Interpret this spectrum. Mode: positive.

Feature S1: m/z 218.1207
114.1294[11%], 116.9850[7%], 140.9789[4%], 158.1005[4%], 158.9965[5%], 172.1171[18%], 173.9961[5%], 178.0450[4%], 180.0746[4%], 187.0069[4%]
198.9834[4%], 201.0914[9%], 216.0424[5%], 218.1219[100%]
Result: C10H20NO2S+; most likely C10H19NO2S as [M+H]+. No structure assigned. It comes off at 5.0 min.

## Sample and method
Species: Mus musculus
MS platform: maXis
Health: autism spectrum disorder model
Project: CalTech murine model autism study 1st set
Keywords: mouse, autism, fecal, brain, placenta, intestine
